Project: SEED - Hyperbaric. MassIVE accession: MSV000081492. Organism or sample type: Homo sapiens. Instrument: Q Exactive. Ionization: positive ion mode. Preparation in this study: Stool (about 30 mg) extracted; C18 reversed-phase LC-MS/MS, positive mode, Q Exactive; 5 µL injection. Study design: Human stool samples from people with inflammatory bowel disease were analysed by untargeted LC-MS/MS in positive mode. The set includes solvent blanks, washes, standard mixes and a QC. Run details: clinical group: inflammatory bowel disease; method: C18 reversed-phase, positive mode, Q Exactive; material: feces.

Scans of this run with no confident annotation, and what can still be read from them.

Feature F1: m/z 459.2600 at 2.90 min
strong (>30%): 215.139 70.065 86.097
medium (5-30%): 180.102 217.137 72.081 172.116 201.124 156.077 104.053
Ion formula probably C24H35N4O5+. This spectrum alone may not be enough to confirm it. Confidence 0.80.
Structure candidates for C24H34N4O5 [M+H]+, most likely first: CC(C)C(N)C(=O)N1CCCC1C(=O)N1CCCC1C(=O)NC(Cc1ccccc1)C(=O)O (in silico) 16%; not listed 84%

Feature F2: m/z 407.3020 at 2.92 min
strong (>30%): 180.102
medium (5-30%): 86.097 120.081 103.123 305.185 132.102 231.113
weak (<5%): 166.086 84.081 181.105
Fragments with one fitting formula: 132.102 C6H14NO2+, 120.081 C8H10N+, 103.123 C5H15N2+, 86.097 C5H12N+. Ranked ion formulas (unconfirmed): C22H39N4O3+ (92% of fragment height).

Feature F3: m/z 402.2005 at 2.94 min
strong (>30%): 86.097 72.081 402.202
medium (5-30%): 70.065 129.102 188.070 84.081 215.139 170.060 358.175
Fragments with one fitting formula: 129.102 C6H13N2O+, 86.097 C5H12N+, 84.081 C5H10N+, 72.081 C4H10N+, 70.065 C4H8N+.

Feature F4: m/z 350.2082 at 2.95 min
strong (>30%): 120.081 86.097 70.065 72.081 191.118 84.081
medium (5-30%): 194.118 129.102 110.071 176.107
Main product ions: 191.118 C11H15N2O+, 120.081 C8H10N+, 86.097 C5H12N+, 84.081 C5H10N+, 72.081 C4H10N+, 70.065 C4H8N+. [M+H]+ of C18H27N3O4; a weak lead is Leu-Ala-Phe, CC(C)CC(N)C(=O)NC(C)C(=O)NC(Cc1ccccc1)C(=O)O or something close to it. Confidence 0.50.

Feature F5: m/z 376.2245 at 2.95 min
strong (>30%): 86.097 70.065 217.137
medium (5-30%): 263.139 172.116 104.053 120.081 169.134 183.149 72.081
Assigned ions: 263.139 C14H19N2O3+, 120.081 C8H10N+, 86.097 C5H12N+, 70.065 C4H8N+. Ion C20H30N3O4+, likely [M+H]+ of C20H29N3O4; structure open. Confidence 0.75.

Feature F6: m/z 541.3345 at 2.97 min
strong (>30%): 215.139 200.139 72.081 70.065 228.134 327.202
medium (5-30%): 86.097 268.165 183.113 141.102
Ion formula probably C25H45N6O7+. Another ion of the same compound would help confirm this. Confidence 0.68.

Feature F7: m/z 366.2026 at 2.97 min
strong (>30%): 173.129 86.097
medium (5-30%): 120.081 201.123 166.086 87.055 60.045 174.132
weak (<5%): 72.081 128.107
Peaks explained: 173.129 C8H17N2O2+, 120.081 C8H10N+, 86.097 C5H12N+. [M+H]+ of C18H27N3O5; a weak lead is Ser-Leu-Phe, CC(C)CC(NC(=O)C(N)CO)C(=O)NC(Cc1ccccc1)C(=O)O or something close to it. Likely class: Polypeptides. Confidence 0.53.
Structure candidates for C18H27N3O5 [M+H]+, most likely first: Ser-Leu-Phe, CC(C)CC(NC(=O)C(N)CO)C(=O)NC(Cc1ccccc1)C(=O)O 26%; Ser-Ile-Phe, CCC(C)C(NC(=O)C(N)CO)C(=O)NC(Cc1ccccc1)C(=O)O 7%; not listed 67%

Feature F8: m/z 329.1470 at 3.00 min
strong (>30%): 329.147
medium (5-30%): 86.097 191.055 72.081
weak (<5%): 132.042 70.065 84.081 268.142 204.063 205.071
Main product ions: 204.063 C9H11NNaO3+, 132.042 C6H7NNaO+, 86.097 C5H12N+, 84.081 C5H10N+, 72.081 C4H10N+, 70.065 C4H8N+. Ion formula probably C16H22N2NaO4+. Confidence 0.68.

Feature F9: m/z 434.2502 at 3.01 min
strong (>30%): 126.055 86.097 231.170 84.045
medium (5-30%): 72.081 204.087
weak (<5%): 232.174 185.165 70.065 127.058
Mass differences fit C8H13NO5 to 231.170. Peaks explained: 231.170 C11H23N2O3+, 126.055 C6H8NO2+, 86.097 C5H12N+. Ion C19H36N3O8+, likely [M+H]+ of C19H35N3O8; structure open. Confidence 0.88.

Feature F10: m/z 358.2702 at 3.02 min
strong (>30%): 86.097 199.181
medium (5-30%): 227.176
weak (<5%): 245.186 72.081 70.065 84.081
Assigned ions: 245.186 C12H25N2O3+, 227.176 C12H23N2O2+, 199.181 C11H23N2O+, 86.097 C5H12N+. Ion C18H36N3O4+, likely [M+H]+ of C18H35N3O4; structure open. Confidence 0.99.
Structure candidates for C18H35N3O4 [M+H]+, most likely first: Leu-leu-leu, CC(C)CC(N)C(=O)NC(CC(C)C)C(=O)NC(CC(C)C)C(=O)O 15%; Ile-Ile-Ile, CCC(C)C(N)C(=O)NC(C(=O)NC(C(=O)O)C(C)CC)C(C)CC 4%; not listed 81%

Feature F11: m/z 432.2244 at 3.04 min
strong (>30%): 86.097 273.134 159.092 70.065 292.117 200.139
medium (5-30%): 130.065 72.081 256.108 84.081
Assigned ions: 273.134 C14H17N4O2+, 159.092 C10H11N2+, 86.097 C5H12N+. [M+H]+ of C21H29N5O5; a weak lead is CC(C)CC(NC(=O)C(Cc1c[nH]c2ccccc12)NC(=O)C(N)CC(N)=O)C(=O)O or something close to it. Likely class: Polypeptides. Confidence 0.51.

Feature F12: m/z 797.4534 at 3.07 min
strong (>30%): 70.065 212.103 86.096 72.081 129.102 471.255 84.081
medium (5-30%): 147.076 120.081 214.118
Main product ions: 212.103 C9H14N3O3+, 70.065 C4H8N+. Ion C35H61N10O11+, likely [M+H]+ of C35H60N10O11; structure open. Confidence 0.73.

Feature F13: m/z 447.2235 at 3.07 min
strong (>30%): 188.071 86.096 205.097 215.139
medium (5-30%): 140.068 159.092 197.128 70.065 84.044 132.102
Assigned ions: 188.071 C11H10NO2+, 86.096 C5H12N+. [M+H]+ of C22H30N4O6; a weak lead is CCC(C)C(NC(=O)C(N)CCC(=O)O)C(=O)NC(Cc1c[nH]c2ccccc12)C(=O)O or something close to it. Likely class: Polypeptides. Confidence 0.52.

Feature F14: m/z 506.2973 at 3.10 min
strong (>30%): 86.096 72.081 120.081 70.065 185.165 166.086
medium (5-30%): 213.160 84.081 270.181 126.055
Assigned ions: 120.081 C8H10N+, 86.096 C5H12N+, 72.081 C4H10N+. Ion C25H40N5O6+, likely [M+H]+ of C25H39N5O6; structure open. Confidence 0.83.

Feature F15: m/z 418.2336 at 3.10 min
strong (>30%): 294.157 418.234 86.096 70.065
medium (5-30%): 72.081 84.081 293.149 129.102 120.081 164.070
Ranked ion formulas (unconfirmed): C22H32N3O5+ (96% of fragment height). Top candidate: [M+H]+ of C22H31N3O5. Assuming C22H32N3O5+: fragments: 86.096 C5H12N+, 72.081 C4H10N+, 70.065 C4H8N+.
